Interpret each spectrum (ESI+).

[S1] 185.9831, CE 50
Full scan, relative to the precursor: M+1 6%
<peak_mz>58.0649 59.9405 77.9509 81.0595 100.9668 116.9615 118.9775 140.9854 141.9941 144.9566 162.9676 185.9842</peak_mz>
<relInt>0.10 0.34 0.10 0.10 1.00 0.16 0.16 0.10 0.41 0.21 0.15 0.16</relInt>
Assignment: Reads as inorganic or metal-containing ion. Confidence 0.80. Observed at 6.3 min.

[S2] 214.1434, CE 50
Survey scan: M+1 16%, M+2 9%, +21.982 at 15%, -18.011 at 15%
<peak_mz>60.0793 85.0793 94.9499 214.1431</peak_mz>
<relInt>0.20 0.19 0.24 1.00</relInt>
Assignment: Tentative composition C11H20NO3+. This scan alone may not settle the call. Observed at 6.3 min.

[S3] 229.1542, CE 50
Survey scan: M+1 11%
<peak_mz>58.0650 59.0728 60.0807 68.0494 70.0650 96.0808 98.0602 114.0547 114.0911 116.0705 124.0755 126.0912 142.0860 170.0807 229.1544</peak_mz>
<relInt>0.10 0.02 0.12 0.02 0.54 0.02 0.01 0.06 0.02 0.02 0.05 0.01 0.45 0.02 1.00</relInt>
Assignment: Tentatively Tmap, CC(C(=O)N1CCCC1C(=O)[O-])[N+](C)(C)C (C11H21N2O3, [M]+). Likely class: Carboxylic acids and derivatives. Confidence 0.70. Observed at 6.3 min.
Annotated peaks: 58.0650: C3H8N+; 60.0807: C3H10N+; 70.0650: C4H8N+; 114.0547: C5H8NO2+; 124.0755: C7H10NO+; 142.0860: C7H12NO2+; 229.1544: precursor
Chance of each structure for C11H20N2O3 [M]+: 70% Tmap, CC(C(=O)N1CCCC1C(=O)[O-])[N+](C)(C)C; 30% other

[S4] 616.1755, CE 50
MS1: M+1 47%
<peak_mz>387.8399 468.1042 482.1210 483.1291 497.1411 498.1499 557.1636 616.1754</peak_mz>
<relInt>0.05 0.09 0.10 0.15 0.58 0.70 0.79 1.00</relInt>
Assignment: Candidate ion formulas, none certain: C28H30N3O13+ 0.17. Observed at 6.3 min.

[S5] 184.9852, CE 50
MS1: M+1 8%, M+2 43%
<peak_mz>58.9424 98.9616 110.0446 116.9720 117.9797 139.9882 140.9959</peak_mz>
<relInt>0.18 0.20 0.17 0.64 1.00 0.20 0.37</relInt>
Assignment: Reads as inorganic or metal-containing ion. Confidence 0.80. Observed at 6.3 min.

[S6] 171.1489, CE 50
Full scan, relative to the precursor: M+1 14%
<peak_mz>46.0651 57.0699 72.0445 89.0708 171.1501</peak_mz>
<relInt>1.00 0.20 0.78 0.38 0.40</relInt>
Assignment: Ion C9H19N2O+, likely [M+H]+ of C9H18N2O; structure open. Confidence 0.79. Observed at 6.3 min.
Annotated peaks: 46.0651: C2H8N+; 57.0699: C4H9+; 72.0445: C3H6NO+; 89.0708: C3H9N2O+; 171.1501: precursor
Chance of each structure for C9H18N2O [M+H]+: 10% 3-Cyclohexyl-1,1-dimethylurea, CN(C)C(=O)NC1CCCCC1; 4% 1-Cyclohexyl-3-ethylurea, CCNC(=O)NC1CCCCC1; 86% other

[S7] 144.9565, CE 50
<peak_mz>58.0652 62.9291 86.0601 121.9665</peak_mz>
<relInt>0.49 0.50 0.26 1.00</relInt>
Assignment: Reads as inorganic or metal-containing ion. This scan alone may not settle the call. Confidence 0.78. The spectrum may be mixed. Observed at 6.3 min.

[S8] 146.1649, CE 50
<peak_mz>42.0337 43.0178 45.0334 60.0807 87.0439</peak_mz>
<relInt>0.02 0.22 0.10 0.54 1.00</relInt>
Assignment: Ion formula C7H20N3+; adduct and structure open. The spectrum may be mixed. Observed at 6.3 min.

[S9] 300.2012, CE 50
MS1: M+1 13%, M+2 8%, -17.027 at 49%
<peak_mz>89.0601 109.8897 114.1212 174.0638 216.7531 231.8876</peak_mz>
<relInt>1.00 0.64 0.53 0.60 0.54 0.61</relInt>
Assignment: Tentative composition C12H30NO7+. This scan alone may not settle the call. Some main peaks are unassigned, so the spectrum may be mixed. Observed at 6.3 min.

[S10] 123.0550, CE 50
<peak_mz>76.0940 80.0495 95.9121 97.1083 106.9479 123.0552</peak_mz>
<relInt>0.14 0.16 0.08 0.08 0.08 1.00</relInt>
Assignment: Ion C6H7N2O+, likely [M+H]+ of C6H6N2O; structure open. Observed at 6.3 min.

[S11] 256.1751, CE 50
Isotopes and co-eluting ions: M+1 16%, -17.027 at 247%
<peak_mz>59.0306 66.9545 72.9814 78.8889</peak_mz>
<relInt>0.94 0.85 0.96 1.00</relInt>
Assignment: Ion formula C10H26NO6+; adduct and structure open. This ion alone may not settle the call. Some main peaks are unassigned, so the spectrum may be mixed. Observed at 6.3 min.

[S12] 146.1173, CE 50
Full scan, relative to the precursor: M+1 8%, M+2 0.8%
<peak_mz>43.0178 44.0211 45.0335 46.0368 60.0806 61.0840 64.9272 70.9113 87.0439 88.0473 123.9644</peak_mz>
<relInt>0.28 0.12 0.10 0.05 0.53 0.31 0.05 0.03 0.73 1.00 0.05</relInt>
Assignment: Ion C7H16NO2+, likely [M]+ of C7H16NO2; structure open. Confidence 0.80. Observed at 6.3 min.
Annotated peaks: 43.0178: C2H3O+; 45.0335: C2H5O+; 60.0806: C3H10N+; 87.0439: C4H7O2+
Chance of each structure for C7H16NO2 [M]+: 16% Acetylcholine, CC(=O)OCC[N+](C)(C)C; 11% Deoxycarnitine, C[N+](C)(C)CCCC(=O)O; 4% 1-acetyloxyethyl(trimethyl)azanium, CC(=O)OC(C)[N+](C)(C)C; 69% other

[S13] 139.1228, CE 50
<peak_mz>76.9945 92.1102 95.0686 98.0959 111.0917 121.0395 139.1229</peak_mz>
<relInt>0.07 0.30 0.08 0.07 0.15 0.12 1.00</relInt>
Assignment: Ion formula C8H15N2+; adduct and structure open. This scan alone may not settle the call. The spectrum may be mixed. Observed at 6.3 min.

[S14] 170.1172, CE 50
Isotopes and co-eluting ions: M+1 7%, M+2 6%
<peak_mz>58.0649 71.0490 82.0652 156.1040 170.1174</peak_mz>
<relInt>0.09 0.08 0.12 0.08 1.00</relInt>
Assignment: Ion C9H16NO2+, likely [M+H]+ of C9H15NO2; structure open. Confidence 0.79. Observed at 6.3 min.
Annotated peaks: 58.0649: C3H8N+; 71.0490: C4H7O+; 82.0652: C5H8N+; 170.1174: precursor
Chance of each structure for C9H15NO2 [M+H]+: 7% COCCCN1C=CC(=O)CC1 (in silico); 3% 2-(hydroxymethyl)-8-methyl-8-azabicyclo[3.2.1]octan-3-one, CN1C2CCC1C(CO)C(=O)C2; 90% other

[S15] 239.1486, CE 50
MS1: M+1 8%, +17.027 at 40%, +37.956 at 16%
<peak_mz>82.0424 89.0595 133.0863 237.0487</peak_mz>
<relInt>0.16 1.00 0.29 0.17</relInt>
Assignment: Tentatively pentaethylene glycol, OCCOCCOCCOCCOCCO (C10H22O6, [M+H]+). Confidence 0.59. Observed at 6.3 min.
Annotated peaks: 89.0595: C4H9O2+; 133.0863: C6H13O3+
Chance of each structure for C10H22O6 [M+H]+: 59% pentaethylene glycol, OCCOCCOCCOCCOCCO; 41% other

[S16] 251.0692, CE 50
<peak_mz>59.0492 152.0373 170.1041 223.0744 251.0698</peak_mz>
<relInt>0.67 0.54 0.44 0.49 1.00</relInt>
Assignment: Tentative composition C8H15N2O5S+. Confidence 0.78. Observed at 6.3 min.
Annotated peaks: 59.0492: C3H7O+; 152.0373: C4H10NO3S+; 223.0744: C7H15N2O4S+; 251.0698: precursor

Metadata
Organism: Homo sapiens (uninfected)
Acquired on: Thermo Orbitrap Exploris 240
Health: uninfected
Material: red blood cells
Time: 8 h
Dose: 41 µM
Sample: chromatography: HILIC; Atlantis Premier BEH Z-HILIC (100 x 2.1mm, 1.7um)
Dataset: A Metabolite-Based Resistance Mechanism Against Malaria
